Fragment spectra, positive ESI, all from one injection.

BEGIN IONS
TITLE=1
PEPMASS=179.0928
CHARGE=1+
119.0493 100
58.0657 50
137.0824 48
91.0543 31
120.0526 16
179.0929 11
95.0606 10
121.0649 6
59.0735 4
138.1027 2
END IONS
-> The ion is C8H11N4O+. tR 439 s.
Peak formulas, by exact mass: 58.0657 = C3H8N+; 95.0606 = C5H7N2+ (loss of C3H4N2O); 137.0824 = C6H9N4+ (loss of C2H2O); 179.0929 = C8H11N4O+ (precursor)

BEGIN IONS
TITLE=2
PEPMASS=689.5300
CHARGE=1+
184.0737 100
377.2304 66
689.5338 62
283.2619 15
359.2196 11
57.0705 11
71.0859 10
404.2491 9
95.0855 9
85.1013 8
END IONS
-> Small ions: 95.0855 C7H11+, 85.1013 C6H13+, 71.0859 C5H11+, 57.0705 C4H9+. tR 446 s.

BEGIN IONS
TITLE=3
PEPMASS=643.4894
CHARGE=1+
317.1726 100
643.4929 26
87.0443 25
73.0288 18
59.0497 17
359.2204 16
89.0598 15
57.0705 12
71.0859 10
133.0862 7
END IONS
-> Small ions: 133.0862 C6H13O3+, 89.0598 C4H9O2+, 87.0443 C4H7O2+, 73.0288 C3H5O2+, 71.0859 C5H11+, 59.0497 C3H7O+, 57.0705 C4H9+. Possible markers: 89.0598 (polyethylene glycol unit). tR 441 s.

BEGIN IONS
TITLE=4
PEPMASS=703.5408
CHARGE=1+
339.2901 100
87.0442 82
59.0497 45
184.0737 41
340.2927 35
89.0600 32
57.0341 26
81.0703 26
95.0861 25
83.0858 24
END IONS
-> Formula candidates: C38H76N2O7P+, score 0.19; C45H71N2O4+, score 0.13. Small ions: 95.0861 C7H11+, 89.0600 C4H9O2+, 87.0442 C4H7O2+, 83.0858 C6H11+, 81.0703 C6H9+, 59.0497 C3H7O+, 57.0341 C3H5O+. Possible markers: 89.0600 (polyethylene glycol unit). tR 434 s.

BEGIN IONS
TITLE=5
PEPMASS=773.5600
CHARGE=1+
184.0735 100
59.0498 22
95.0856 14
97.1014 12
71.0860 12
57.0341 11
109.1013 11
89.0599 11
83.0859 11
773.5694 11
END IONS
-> Small ions: 109.1013 C8H13+, 97.1014 C7H13+, 95.0856 C7H11+, 89.0599 C4H9O2+, 83.0859 C6H11+, 71.0860 C5H11+, 59.0498 C3H7O+, 57.0341 C3H5O+. tR 435 s.

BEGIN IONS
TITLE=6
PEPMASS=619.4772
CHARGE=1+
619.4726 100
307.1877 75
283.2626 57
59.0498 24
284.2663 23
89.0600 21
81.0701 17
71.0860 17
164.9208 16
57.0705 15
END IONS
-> Small ions: 89.0600 C4H9O2+, 81.0701 C6H9+, 71.0860 C5H11+, 59.0498 C3H7O+, 57.0705 C4H9+. Possible markers: 89.0600 (polyethylene glycol unit). tR 432 s.

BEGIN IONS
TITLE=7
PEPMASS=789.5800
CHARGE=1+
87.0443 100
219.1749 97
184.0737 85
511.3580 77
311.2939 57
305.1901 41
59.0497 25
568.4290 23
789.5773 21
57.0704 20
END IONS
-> Small ions: 87.0443 C4H7O2+, 59.0497 C3H7O+, 57.0704 C4H9+. tR 443 s.

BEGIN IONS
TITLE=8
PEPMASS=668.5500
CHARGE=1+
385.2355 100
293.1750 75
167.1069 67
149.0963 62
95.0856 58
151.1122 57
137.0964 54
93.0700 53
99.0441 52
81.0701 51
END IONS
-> Small ions: 151.1122 C10H15O+, 137.0964 C9H13O+, 95.0856 C7H11+, 93.0700 C7H9+, 81.0701 C6H9+. tR 433 s.

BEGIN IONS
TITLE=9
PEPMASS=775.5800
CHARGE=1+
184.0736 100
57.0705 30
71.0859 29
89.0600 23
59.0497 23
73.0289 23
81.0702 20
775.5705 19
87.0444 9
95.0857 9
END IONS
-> Small ions: 95.0857 C7H11+, 89.0600 C4H9O2+, 87.0444 C4H7O2+, 81.0702 C6H9+, 73.0289 C3H5O2+, 71.0859 C5H11+, 59.0497 C3H7O+, 57.0705 C4H9+. Possible markers: 89.0600 (polyethylene glycol unit). tR 439 s.

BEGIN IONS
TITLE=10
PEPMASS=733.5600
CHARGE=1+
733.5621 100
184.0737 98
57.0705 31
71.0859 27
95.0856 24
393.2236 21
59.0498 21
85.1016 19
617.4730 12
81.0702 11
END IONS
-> Small ions: 95.0856 C7H11+, 85.1016 C6H13+, 81.0702 C6H9+, 71.0859 C5H11+, 59.0498 C3H7O+, 57.0705 C4H9+. tR 444 s.

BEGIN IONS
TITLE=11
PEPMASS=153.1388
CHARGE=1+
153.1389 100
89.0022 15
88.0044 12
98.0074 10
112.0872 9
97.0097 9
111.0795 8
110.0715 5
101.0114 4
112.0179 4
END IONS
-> Tentative composition C9H17N2+. Another ion of the same compound would help confirm this. tR 437 s.

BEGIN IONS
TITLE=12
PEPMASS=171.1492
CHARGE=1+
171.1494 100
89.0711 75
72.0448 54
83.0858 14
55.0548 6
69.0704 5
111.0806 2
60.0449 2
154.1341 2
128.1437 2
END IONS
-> Ion C9H19N2O+, likely [M+H]+ of C9H18N2O; structure open. tR 431 s.
Peak formulas, by exact mass: 55.0548 = C4H7+; 69.0704 = C5H9+; 72.0448 = C3H6NO+ (loss of C6H13N); 83.0858 = C6H11+ (loss of C3H8N2O); 89.0711 = C3H9N2O+ (loss of C6H10); 171.1494 = C9H19N2O+ (precursor)
Possible structures for C9H18N2O [M+H]+ (probability): 3-Cyclohexyl-1,1-dimethylurea, CN(C)C(=O)NC1CCCCC1 (0.28); none of these (0.72)

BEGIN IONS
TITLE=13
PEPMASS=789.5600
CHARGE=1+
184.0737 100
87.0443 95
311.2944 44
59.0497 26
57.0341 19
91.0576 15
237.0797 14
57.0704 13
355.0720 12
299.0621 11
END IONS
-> Small ions: 87.0443 C4H7O2+, 59.0497 C3H7O+, 57.0704 C4H9+, 57.0341 C3H5O+. tR 430 s.

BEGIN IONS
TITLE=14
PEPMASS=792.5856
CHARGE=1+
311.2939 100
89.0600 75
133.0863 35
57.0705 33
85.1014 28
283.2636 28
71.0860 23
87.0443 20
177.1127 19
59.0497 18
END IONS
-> Tentative composition C46H83NO7P+. This scan alone may not settle the call. tR 441 s.
Peak formulas, by exact mass: 57.0705 = C4H9+; 59.0497 = C3H7O+; 71.0860 = C5H11+; 85.1014 = C6H13+; 87.0443 = C4H7O2+; 283.2636 = C18H35O2+; 311.2939 = C20H39O2+

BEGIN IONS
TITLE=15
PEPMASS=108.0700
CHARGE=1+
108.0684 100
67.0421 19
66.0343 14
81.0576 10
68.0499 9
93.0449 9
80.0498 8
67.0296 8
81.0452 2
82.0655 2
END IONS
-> Small ions: 93.0449 C5H5N2+, 81.0452 C4H5N2+, 80.0498 C5H6N+, 68.0499 C4H6N+, 67.0296 C3H3N2+, 66.0343 C4H4N+. tR 439 s.

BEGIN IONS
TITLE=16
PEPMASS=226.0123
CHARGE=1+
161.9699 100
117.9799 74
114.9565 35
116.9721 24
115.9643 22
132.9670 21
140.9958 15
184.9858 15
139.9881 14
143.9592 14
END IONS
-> Reads as inorganic or metal-containing ion. tR 432 s.

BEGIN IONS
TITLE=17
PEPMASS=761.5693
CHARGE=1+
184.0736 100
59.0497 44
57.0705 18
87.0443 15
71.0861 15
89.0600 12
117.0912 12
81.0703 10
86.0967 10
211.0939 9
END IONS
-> Small ions: 89.0600 C4H9O2+, 87.0443 C4H7O2+, 86.0967 C5H12N+, 81.0703 C6H9+, 71.0861 C5H11+, 59.0497 C3H7O+, 57.0705 C4H9+. tR 435 s.

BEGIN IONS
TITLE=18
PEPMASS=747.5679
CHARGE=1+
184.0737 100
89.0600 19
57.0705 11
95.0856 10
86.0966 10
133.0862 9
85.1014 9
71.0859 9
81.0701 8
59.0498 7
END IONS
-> Small ions: 133.0862 C6H13O3+, 95.0856 C7H11+, 89.0600 C4H9O2+, 86.0966 C5H12N+, 85.1014 C6H13+, 81.0701 C6H9+, 71.0859 C5H11+, 59.0498 C3H7O+, 57.0705 C4H9+. Possible markers: 89.0600 (polyethylene glycol unit). tR 435 s.

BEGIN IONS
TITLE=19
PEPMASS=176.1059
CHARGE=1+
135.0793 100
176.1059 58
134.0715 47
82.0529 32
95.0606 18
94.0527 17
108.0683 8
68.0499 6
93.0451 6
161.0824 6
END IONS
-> Small ions: 68.0499 C4H6N+. tR 430 s.

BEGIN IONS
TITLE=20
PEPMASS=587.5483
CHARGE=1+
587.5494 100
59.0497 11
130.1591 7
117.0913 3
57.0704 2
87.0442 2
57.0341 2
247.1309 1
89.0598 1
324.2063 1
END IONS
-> Tentatively N-[2-(hexadecanoylamino)ethyl]octadecanamide, CCCCCCCCCCCCCCCCCC(=O)NCCNC(=O)CCCCCCCCCCCCCCC or a related isomer (C36H72N2O2, [M+Na]+). Another ion of the same compound would help confirm this. tR 440 s.
Peak formulas, by exact mass: 57.0341 = C3H5O+; 57.0704 = C4H9+; 59.0497 = C3H7O+; 87.0442 = C4H7O2+; 117.0913 = C6H13O2+; 130.1591 = C8H20N+; 587.5494 = C36H72N2NaO2+ (precursor)

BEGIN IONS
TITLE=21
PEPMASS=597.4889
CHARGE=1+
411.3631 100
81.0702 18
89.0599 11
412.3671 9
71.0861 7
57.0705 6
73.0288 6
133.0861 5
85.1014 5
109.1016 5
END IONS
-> Formula candidates: C39H65O4+, score 0.84. If right, neutral C39H64O4, [M+H]+. Under C39H65O4+: fragments: 411.3631 C29H47O+, 109.1016 C8H13+, 85.1014 C6H13+, 81.0702 C6H9+, 73.0288 C3H5O2+, 71.0861 C5H11+, 57.0705 C4H9+. tR 434 s.

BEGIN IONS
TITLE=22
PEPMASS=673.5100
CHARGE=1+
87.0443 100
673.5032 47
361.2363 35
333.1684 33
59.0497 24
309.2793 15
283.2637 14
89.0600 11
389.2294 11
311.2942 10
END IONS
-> Small ions: 89.0600 C4H9O2+, 87.0443 C4H7O2+, 59.0497 C3H7O+. tR 438 s.

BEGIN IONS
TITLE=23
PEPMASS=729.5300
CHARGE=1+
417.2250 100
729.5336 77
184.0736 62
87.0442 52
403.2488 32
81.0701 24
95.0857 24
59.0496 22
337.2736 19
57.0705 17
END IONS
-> Small ions: 95.0857 C7H11+, 87.0442 C4H7O2+, 81.0701 C6H9+, 59.0496 C3H7O+, 57.0705 C4H9+. tR 445 s.

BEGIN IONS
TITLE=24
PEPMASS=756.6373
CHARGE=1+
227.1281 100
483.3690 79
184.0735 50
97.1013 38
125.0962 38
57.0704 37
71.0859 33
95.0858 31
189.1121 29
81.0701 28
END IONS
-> Small ions: 97.1013 C7H13+, 95.0858 C7H11+, 81.0701 C6H9+, 71.0859 C5H11+, 57.0704 C4H9+. tR 433 s.

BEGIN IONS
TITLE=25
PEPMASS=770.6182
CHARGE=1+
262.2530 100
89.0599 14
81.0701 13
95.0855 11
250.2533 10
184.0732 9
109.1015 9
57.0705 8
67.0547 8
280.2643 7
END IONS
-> Ion C44H84NO9+, likely [M+H]+ of C44H83NO9; structure open. tR 438 s.
Peak formulas, by exact mass: 57.0705 = C4H9+; 67.0547 = C5H7+; 81.0701 = C6H9+; 95.0855 = C7H11+; 109.1015 = C8H13+; 250.2533 = C17H32N+; 262.2530 = C18H32N+; 280.2643 = C18H34NO+

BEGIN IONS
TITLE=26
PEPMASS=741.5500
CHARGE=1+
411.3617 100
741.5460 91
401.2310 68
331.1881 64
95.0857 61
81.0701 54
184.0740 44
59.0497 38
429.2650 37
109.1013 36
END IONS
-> Small ions: 109.1013 C8H13+, 95.0857 C7H11+, 81.0701 C6H9+, 59.0497 C3H7O+. tR 446 s.

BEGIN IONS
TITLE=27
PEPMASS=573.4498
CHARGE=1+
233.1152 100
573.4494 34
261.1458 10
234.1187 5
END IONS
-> Tentative composition C34H62NaO5+. Another ion of the same compound would help confirm this. tR 429 s.
Peak formulas, by exact mass: 233.1152 = C12H18NaO3+; 261.1458 = C14H22NaO3+; 573.4494 = C34H62NaO5+ (precursor)

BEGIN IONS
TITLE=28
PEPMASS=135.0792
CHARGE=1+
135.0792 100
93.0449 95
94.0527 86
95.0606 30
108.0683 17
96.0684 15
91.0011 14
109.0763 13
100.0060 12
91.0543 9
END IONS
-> Precursor loses HCN to 108.0683. Small ions: 95.0606 C5H7N2+, 93.0449 C5H5N2+, 91.0543 C7H7+. tR 432 s.

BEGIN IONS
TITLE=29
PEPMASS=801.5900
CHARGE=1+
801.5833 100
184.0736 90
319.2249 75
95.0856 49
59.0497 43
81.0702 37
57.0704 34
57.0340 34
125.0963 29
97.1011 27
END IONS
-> Small ions: 97.1011 C7H13+, 95.0856 C7H11+, 81.0702 C6H9+, 59.0497 C3H7O+, 57.0704 C4H9+, 57.0340 C3H5O+. tR 444 s.

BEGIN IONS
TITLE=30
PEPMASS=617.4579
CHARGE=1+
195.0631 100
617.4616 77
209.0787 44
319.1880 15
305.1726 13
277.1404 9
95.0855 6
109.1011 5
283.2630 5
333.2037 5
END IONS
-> Small ions: 109.1011 C8H13+, 95.0855 C7H11+. tR 446 s.

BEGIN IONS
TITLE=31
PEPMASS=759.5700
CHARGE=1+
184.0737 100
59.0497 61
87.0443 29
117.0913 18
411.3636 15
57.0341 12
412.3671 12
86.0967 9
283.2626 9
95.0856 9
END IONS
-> Small ions: 117.0913 C6H13O2+, 95.0856 C7H11+, 87.0443 C4H7O2+, 86.0967 C5H12N+, 59.0497 C3H7O+, 57.0341 C3H5O+. tR 438 s.

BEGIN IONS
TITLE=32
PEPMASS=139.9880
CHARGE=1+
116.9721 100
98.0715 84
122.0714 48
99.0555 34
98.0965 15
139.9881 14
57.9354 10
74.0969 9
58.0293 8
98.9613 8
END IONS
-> Reads as inorganic or metal-containing ion. This scan alone may not settle the call. tR 438 s.

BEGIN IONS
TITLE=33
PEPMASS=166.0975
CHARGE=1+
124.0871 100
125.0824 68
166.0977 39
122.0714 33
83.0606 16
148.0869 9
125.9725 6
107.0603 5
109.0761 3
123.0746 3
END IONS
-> Ion C8H12N3O+, likely [M+H]+ of C8H11N3O; structure open. tR 434 s.
Peak formulas, by exact mass: 83.0606 = C4H7N2+ (loss of C4H5NO); 107.0603 = C6H7N2+ (loss of C2H5NO); 122.0714 = C6H8N3+ (loss of C2H4O); 124.0871 = C6H10N3+ (loss of C2H2O); 148.0869 = C8H10N3+ (loss of H2O); 166.0977 = C8H12N3O+ (precursor)
Possible structures for C8H11N3O [M+H]+ (probability): N-[(2-methylpyrimidin-4-yl)methyl]acetamide, CC(=O)NCc1ccnc(C)n1 (0.05); CC(=O)Cc1cnc(C)nc1N (in silico) (0.05); Cc1ncc(CCC=O)c(N)n1 (in silico) (0.03); none of these (0.87)

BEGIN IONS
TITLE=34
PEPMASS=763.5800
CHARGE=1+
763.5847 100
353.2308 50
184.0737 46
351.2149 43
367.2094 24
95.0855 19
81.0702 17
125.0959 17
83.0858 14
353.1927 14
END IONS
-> Small ions: 95.0855 C7H11+, 83.0858 C6H11+, 81.0702 C6H9+. tR 446 s.

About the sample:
Sample origin: Homo sapiens
Instrument: Q Exactive
This injection: material: vagina; extract: ethanol-water (9:1); clinical group: healthy; method: C18 positive ESI, Q Exactive
Project: Amerindians UrbanizationGradient
Accession: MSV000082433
